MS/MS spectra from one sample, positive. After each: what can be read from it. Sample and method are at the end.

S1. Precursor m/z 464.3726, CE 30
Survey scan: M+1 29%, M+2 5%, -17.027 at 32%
57.0698 5 C4H9+
74.0962 100 C4H12N+
149.0230 3
ID: Best ion formula, uncertain: C28H50NO4+. Elutes at 20.5 min.

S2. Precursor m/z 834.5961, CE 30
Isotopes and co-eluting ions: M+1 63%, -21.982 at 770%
86.0963 37 C5H12N+
92.0121 54
110.9000 8
145.0573 8
146.9809 100 C2H5NaO4P+
184.0732 16
342.1024 10
371.8183 8
471.1172 9
581.2337 10
629.5425 19
649.8697 10
651.5223 42
ID: Likely formula C46H86NO8P ([M+Na]+, ion C46H86NNaO8P+). Likely class: Glycerophospholipids. This scan alone may not settle the call. Elutes at 20.4 min.

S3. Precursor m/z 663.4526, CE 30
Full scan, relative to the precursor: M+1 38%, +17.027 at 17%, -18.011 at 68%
57.0701 10 C4H9+
92.0076 9
92.0126 9
178.1878 7
189.9200 8
325.9824 8
327.0769 11 C18H16O4P+
383.1393 36 C22H24O4P+
439.1995 77
495.2639 100 C30H40O4P+
551.3254 25 C34H48O4P+
ID: [M+H]+ of C42H63O4P; probably Tris(2,4-di-tert-butylphenyl)phosphate, CC(C)(C)c1ccc(OP(=O)(Oc2ccc(C(C)(C)C)cc2C(C)(C)C)Oc2ccc(C(C)(C)C)cc2C(C)(C)C)c(C(C)(C)C)c1 or a near isomer. Likely class: Organic phosphoric acids and derivatives. Elutes at 20.6 min.
Candidates for C42H63O4P [M+H]+, with the chance of each: Tris(2,4-di-tert-butylphenyl)phosphate, CC(C)(C)c1ccc(OP(=O)(Oc2ccc(C(C)(C)C)cc2C(C)(C)C)Oc2ccc(C(C)(C)C)cc2C(C)(C)C)c(C(C)(C)C)c1 (42%); tris(3,5-ditert-butylphenyl) phosphate, CC(C)(C)c1cc(OP(=O)(Oc2cc(C(C)(C)C)cc(C(C)(C)C)c2)Oc2cc(C(C)(C)C)cc(C(C)(C)C)c2)cc(C(C)(C)C)c1 (3%); something else (55%)

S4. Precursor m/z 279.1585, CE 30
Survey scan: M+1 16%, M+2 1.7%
57.0699 5 C4H9+
71.0854 6 C5H11+
149.0231 100 C8H5O3+
167.0337 4
ID: [M+H]+ of C16H22O4; best candidate, uncertain: MEHP, CCCCC(CC)COC(=O)c1ccccc1C(=O)O. Elutes at 20.4 min.
Candidates for C16H22O4 [M+H]+, with the chance of each: MEHP, CCCCC(CC)COC(=O)c1ccccc1C(=O)O (67%); Octyl hydrogen phthalate, CCCCCCCCOC(=O)c1ccccc1C(=O)O (4%); something else (29%)

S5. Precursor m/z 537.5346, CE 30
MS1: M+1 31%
254.2476 3
281.2945 26 C18H37N2+
282.2789 100 C18H36NO+
299.3043 19 C18H39N2O+
537.5276 3 precursor
ID: Tentatively N-[2-(hexadecanoylamino)ethyl]hexadecanamide, CCCCCCCCCCCCCCCC(=O)NCCNC(=O)CCCCCCCCCCCCCCC or a related isomer (C34H68N2O2, [M+H]+). Elutes at 20.5 min.
Candidates for C34H68N2O2 [M+H]+, with the chance of each: N-[2-(hexadecanoylamino)ethyl]hexadecanamide, CCCCCCCCCCCCCCCC(=O)NCCNC(=O)CCCCCCCCCCCCCCC (58%); 2-hexyl-N-[2-(2-hexyldecanoylamino)ethyl]decanamide, CCCCCCCCC(CCCCCC)C(=O)NCCNC(=O)C(CCCCCC)CCCCCCCC (4%); something else (38%)

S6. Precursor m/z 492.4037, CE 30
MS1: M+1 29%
60.0809 3
85.1009 6 C6H13+
102.1274 100
ID: Best ion formula, uncertain: C30H54NO4+. Elutes at 20.5 min.

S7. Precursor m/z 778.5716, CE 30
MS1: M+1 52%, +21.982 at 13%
67.0541 37 C5H7+
69.0697 16 C5H9+
79.0538 24 C6H7+
81.0697 32 C6H9+
83.0860 14 C6H11+
91.0539 29 C7H7+
92.0092 12
93.0696 32 C7H9+
95.0851 33 C7H11+
105.0695 20 C8H9+
107.0853 23 C8H11+
109.1008 21 C8H13+
119.0846 15 C9H11+
120.9650 13
121.1007 26 C9H13+
125.1243 14
131.0851 14 C10H11+
164.0084 42
184.0730 23 C5H15NO4P+
186.0779 16
191.8954 11
292.2989 16 C20H38N+
385.2722 13 C25H37O3+
389.3045 100 C25H41O3+
390.2784 19 C27H36NO+
570.7023 12
637.5133 36 C35H74O7P+
688.2672 13
ID: Best ion formula, uncertain: C45H81NO7P+. This scan alone may not settle the call. Elutes at 20.5 min.

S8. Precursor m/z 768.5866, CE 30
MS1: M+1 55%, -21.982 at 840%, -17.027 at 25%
55.0545 17 C4H7+
57.0335 10 C3H5O+
57.0700 45 C4H9+
69.0698 41 C5H9+
71.0856 24 C5H11+
83.0853 44 C6H11+
85.1011 21 C6H13+
86.0962 63 C5H12N+
92.0101 33 C3H3NNaO+
95.0858 17 C7H11+
97.1013 36 C7H13+
109.1008 10 C8H13+
111.1163 12 C8H15+
119.0851 11 C9H11+
146.9813 100 C2H5NaO4P+
184.0743 13 C12H10NO+
267.9661 10
341.3056 19
395.8905 10
468.7692 10
502.8600 12
563.5426 40 C40H69N+•
585.5248 24
599.7153 10
627.5266 16
694.6284 11
709.5104 46 C39H75NaO7P+ (loss of C3H9N)
712.1962 11
ID: Best ion formula, uncertain: C42H84NNaO7P+. Likely class: Glycerophospholipids. Elutes at 20.5 min.

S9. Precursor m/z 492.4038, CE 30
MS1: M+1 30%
60.0807 2
85.1009 6 C6H13+
102.1273 100
ID: Best ion formula, uncertain: C30H54NO4+. Elutes at 20.4 min.

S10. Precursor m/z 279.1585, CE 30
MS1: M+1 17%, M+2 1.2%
57.0699 5 C4H9+
71.0854 6 C5H11+
149.0231 100 C8H5O3+
167.0338 4
ID: [M+H]+ of C16H22O4; best candidate, uncertain: MEHP, CCCCC(CC)COC(=O)c1ccccc1C(=O)O. Likely class: Benzene and substituted derivatives. Elutes at 20.5 min.
Candidates for C16H22O4 [M+H]+, with the chance of each: MEHP, CCCCC(CC)COC(=O)c1ccccc1C(=O)O (67%); Octyl hydrogen phthalate, CCCCCCCCOC(=O)c1ccccc1C(=O)O (4%); something else (29%)

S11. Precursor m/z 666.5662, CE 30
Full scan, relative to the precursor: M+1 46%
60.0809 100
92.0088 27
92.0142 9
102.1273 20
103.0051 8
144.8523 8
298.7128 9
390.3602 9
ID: Small ions: 102.1273 C6H16N+, 60.0809 C3H10N+. No confident formula. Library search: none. Elutes at 20.6 min.

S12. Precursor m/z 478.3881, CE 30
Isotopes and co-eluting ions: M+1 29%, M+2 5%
71.0854 3
88.1117 100 C5H14N+
ID: Best ion formula, uncertain: C29H52NO4+. Elutes at 20.5 min.

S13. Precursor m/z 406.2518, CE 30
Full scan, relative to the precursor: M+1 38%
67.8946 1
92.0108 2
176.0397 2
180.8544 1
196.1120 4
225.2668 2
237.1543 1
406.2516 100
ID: Best ion formula, uncertain: C30H32N+. This scan alone may not settle the call. Elutes at 20.4 min.

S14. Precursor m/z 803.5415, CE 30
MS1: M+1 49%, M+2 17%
167.9103 6
301.1412 15 C16H22NaO4+
413.2652 100 C24H38NaO4+
458.0511 6
471.6710 6
566.8801 7
659.1368 7
ID: Best ion formula, uncertain: C48H76NaO8+. Elutes at 20.6 min.

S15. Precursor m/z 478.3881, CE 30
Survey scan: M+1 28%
71.0854 3
88.1116 100 C5H14N+
ID: Best ion formula, uncertain: C29H52NO4+. Elutes at 20.4 min.

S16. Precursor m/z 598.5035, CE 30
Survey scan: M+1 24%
67.0540 17 C5H7+
71.0490 21 C4H7O+
81.0692 18 C6H9+
93.0712 21
109.8698 19
121.1012 21 C9H13+
125.9201 21
136.9149 21
159.9260 20
327.2511 72 C19H35O4+
381.2984 100 C23H41O4+
395.1459 23
493.4275 49 C34H55NO+•
ID: Best ion formula, uncertain: C35H68NO6+. Elutes at 20.4 min.

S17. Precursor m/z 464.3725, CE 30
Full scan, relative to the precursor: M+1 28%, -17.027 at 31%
57.0699 4 C4H9+
74.0962 100 C4H12N+
92.0105 2
149.0231 4
ID: Best ion formula, uncertain: C28H50NO4+. Elutes at 20.4 min.

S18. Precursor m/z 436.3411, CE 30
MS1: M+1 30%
57.0699 10 C4H9+
71.0853 14 C5H11+
92.0068 2
92.0129 2
149.0231 100 C8H5O3+
167.0336 16 C8H7O4+
ID: Likely formula C26H42O4 ([M+NH4]+, ion C26H46NO4+). Likely class: Benzene and substituted derivatives. Elutes at 20.5 min.
Candidates for C26H42O4 [M+NH4]+, with the chance of each: Dinonyl phthalate, CCCCCCCCCOC(=O)c1ccccc1C(=O)OCCCCCCCCC (11%); Octyl decyl phthalate, CCCCCCCCCCOC(=O)c1ccccc1C(=O)OCCCCCCCC (5%); 1-O-heptyl 2-O-undecyl benzene-1,2-dicarboxylate, CCCCCCCCCCCOC(=O)c1ccccc1C(=O)OCCCCCCC (4%); bis(2-ethylheptyl) benzene-1,2-dicarboxylate, CCCCCC(CC)COC(=O)c1ccccc1C(=O)OCC(CC)CCCCC (3%); something else (77%)

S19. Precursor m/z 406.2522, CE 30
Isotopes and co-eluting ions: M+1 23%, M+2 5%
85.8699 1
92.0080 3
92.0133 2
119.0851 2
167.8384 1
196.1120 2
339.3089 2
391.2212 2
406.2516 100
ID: Best ion formula, uncertain: C30H32N+. This scan alone may not settle the call. Elutes at 20.5 min.

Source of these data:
Organism: Mus musculus
Mass spectrometer: Thermo Q Exactive Orbitrap
Run details: strain: 3T3-L1; genotype: wild type; treatment: even-chain fatty acid mix (FA 16:0, FA 16:1(9Z)); dose: 100 uM; material: differentiated adipocytes (cultured cells); time: 96 h
Project: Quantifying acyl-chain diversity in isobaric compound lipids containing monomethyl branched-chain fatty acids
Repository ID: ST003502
